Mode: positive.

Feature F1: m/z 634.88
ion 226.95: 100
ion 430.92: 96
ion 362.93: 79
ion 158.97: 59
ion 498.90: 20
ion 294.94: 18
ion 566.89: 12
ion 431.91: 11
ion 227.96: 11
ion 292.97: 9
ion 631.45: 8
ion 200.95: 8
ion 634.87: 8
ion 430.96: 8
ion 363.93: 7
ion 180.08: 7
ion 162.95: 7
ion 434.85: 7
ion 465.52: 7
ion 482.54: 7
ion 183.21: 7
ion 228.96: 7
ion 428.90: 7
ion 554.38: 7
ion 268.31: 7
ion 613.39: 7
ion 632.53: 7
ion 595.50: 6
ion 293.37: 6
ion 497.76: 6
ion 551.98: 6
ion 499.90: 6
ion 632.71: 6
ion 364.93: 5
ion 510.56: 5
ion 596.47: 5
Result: Likely inorganic or metal-containing ion. Retention time: 11.8 min.

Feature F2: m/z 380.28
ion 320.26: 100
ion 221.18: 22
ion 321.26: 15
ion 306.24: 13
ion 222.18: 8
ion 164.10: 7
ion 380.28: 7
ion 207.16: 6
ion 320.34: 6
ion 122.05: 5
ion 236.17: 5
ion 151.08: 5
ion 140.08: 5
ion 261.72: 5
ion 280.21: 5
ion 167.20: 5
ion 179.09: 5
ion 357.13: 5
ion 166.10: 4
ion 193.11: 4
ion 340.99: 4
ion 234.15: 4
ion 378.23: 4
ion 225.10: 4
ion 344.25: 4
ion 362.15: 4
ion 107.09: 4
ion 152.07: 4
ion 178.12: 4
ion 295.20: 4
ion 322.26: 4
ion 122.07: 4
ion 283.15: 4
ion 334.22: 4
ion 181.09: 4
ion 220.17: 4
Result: Best ion formula, uncertain: C22H38NO4+. Retention time: 6.5 min.

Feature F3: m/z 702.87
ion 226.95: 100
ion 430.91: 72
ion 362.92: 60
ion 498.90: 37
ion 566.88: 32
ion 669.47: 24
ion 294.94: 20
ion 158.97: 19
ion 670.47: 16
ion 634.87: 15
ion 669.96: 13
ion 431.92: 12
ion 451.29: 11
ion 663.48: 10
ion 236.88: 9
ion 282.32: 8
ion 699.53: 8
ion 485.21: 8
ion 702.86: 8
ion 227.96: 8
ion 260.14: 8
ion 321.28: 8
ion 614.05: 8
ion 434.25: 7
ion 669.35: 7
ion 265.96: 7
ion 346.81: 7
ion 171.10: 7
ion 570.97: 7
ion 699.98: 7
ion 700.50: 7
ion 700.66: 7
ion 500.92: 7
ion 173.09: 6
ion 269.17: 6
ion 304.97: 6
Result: Probably not a sample metabolite as such: salt cluster ion, C10H6O16F6Na9+. Retention time: 11.1 min.

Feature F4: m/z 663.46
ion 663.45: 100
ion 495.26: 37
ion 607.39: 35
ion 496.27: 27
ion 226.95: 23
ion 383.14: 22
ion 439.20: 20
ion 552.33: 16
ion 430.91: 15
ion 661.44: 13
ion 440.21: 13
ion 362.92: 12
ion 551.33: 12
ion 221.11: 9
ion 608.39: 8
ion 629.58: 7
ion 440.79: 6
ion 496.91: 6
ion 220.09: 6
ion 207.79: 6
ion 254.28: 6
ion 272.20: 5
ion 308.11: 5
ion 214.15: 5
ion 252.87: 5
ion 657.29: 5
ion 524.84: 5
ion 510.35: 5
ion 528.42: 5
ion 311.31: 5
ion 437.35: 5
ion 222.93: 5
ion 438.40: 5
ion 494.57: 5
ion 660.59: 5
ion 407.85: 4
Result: Ion C42H64O4P+, likely [M+H]+ of C42H63O4P; structure open. Retention time: 11.7 min.

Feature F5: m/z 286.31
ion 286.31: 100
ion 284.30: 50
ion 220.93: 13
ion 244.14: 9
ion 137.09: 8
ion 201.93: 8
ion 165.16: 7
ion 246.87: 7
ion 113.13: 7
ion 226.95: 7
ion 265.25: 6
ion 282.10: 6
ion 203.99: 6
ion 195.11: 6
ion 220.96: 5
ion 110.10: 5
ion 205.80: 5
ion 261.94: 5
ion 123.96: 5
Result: The ion is C18H40NO+. This scan alone may not settle the call. Retention time: 8.9 min.

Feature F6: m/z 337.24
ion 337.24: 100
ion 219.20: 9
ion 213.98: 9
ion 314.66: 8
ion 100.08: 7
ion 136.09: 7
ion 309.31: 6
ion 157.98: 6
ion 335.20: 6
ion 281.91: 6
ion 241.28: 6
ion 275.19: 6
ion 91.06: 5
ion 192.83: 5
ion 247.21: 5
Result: Best ion formula, uncertain: C20H33O4+. This scan alone may not settle the call. Retention time: 6.5 min.

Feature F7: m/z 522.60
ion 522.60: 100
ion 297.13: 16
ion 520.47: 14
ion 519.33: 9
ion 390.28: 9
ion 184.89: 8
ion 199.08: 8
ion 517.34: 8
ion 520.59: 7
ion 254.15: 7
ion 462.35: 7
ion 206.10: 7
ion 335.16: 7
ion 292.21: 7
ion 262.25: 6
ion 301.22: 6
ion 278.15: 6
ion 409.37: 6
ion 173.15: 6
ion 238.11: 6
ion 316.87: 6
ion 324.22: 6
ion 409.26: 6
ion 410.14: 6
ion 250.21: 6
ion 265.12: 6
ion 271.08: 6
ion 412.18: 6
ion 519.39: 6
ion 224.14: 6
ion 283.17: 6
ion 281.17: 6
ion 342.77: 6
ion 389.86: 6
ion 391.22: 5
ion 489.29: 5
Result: Best ion formula, uncertain: C36H76N+. This scan alone may not settle the call. Retention time: 9.6 min.

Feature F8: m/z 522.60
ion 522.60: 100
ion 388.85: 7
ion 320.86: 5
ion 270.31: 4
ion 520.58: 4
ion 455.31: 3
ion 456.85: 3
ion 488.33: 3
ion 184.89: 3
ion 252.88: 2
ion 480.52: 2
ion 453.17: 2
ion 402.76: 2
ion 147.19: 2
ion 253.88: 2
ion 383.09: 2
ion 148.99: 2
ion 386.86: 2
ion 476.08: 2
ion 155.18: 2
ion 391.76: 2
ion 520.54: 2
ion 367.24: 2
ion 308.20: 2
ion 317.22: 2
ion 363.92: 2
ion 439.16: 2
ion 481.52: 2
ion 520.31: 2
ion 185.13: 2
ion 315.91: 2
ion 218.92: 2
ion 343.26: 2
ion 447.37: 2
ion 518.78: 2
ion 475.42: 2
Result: Best ion formula, uncertain: C36H76N+. This scan alone may not settle the call. Retention time: 10.9 min.

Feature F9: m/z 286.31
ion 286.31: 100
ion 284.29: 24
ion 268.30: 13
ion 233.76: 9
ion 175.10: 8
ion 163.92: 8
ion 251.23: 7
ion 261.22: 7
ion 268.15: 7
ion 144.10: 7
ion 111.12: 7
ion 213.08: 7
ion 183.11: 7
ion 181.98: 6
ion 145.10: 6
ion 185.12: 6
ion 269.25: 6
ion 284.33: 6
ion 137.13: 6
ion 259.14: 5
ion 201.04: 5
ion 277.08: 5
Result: Best ion formula, uncertain: C18H40NO+. This scan alone may not settle the call. Retention time: 6.7 min.

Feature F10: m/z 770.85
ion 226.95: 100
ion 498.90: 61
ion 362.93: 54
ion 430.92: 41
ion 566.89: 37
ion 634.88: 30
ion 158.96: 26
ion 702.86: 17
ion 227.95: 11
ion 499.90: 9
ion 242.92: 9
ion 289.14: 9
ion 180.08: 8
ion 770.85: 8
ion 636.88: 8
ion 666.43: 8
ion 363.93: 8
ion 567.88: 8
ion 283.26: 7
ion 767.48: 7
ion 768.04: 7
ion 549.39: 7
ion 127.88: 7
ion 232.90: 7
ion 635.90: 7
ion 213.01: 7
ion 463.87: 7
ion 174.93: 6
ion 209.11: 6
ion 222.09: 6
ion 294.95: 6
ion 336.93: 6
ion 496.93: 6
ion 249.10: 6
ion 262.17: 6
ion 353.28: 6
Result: Probably not a sample metabolite as such: salt cluster ion, C11H7O18F6Na10+. Retention time: 11.2 min.

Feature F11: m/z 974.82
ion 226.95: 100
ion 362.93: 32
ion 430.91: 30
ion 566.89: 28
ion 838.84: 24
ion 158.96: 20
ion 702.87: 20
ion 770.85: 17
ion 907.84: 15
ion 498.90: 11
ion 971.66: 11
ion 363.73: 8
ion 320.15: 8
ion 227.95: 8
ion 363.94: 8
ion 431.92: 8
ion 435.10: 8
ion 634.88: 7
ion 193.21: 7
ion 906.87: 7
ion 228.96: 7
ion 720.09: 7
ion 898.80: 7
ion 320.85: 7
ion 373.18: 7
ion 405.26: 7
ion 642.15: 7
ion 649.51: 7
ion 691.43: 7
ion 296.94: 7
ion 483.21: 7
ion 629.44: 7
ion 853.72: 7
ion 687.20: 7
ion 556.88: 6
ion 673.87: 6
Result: Best ion formula, uncertain: C63H108NO6+. Retention time: 11.5 min.

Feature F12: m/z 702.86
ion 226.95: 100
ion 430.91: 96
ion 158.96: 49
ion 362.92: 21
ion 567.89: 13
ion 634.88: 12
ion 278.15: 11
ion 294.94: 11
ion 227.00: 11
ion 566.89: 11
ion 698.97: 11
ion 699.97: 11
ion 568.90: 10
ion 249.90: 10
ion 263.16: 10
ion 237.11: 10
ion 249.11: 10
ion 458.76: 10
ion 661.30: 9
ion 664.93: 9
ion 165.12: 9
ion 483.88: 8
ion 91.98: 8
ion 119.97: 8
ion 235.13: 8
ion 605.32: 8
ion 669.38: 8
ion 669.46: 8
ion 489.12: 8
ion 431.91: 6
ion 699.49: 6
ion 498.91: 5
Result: Probably not a sample metabolite as such: salt cluster ion, C10H6O16F6Na9+. Retention time: 10.6 min.

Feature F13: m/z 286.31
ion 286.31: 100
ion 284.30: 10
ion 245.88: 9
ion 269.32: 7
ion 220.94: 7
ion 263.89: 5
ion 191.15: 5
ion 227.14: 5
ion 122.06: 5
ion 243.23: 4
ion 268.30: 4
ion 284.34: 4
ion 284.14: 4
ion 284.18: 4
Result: Best ion formula, uncertain: C18H40NO+. This scan alone may not settle the call. Retention time: 9.8 min.

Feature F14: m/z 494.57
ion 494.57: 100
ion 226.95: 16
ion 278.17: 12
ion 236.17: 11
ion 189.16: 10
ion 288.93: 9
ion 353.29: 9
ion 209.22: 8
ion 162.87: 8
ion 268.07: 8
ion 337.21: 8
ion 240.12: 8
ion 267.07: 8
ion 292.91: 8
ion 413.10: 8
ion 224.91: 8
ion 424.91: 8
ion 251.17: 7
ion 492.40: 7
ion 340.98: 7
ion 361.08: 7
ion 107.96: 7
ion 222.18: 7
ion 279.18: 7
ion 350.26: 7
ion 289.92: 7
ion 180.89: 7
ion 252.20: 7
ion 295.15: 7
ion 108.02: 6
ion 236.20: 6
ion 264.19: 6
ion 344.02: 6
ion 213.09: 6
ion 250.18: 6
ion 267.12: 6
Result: Best ion formula, uncertain: C34H72N+. This scan alone may not settle the call. Retention time: 9.8 min.

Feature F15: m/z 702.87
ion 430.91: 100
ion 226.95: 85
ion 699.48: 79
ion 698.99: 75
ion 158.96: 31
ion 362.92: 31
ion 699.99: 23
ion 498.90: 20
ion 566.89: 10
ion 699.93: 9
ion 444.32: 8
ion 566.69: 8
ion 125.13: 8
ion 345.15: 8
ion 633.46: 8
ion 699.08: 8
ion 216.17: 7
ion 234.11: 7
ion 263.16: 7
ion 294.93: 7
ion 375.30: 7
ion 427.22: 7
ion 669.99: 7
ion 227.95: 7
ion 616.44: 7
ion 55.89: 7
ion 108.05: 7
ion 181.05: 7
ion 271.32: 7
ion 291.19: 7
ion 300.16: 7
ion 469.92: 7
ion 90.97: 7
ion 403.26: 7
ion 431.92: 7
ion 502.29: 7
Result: Probably not a sample metabolite as such: salt cluster ion, C10H6O16F6Na9+. This scan alone may not settle the call. Retention time: 11.4 min.

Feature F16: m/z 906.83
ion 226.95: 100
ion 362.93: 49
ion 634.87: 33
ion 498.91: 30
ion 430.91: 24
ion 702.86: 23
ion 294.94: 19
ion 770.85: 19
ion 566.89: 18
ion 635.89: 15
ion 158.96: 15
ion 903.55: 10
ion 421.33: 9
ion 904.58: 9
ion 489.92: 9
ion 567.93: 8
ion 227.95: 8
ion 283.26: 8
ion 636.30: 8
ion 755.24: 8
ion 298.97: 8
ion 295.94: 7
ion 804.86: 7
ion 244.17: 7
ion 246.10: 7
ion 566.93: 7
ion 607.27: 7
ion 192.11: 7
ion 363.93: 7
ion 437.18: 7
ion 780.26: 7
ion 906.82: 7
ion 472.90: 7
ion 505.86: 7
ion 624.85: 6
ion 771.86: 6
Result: Probably not a sample metabolite as such: salt cluster ion, C13H13O26Na14+. Retention time: 11.8 min.

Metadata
Species: Cyanobacteria
Mass spectrometer: maXis
Preparation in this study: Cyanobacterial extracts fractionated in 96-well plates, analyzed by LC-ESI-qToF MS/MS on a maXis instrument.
Sample: method: LC-ESI-qToF MS/MS, maXis
Data set: Cyanobacteria
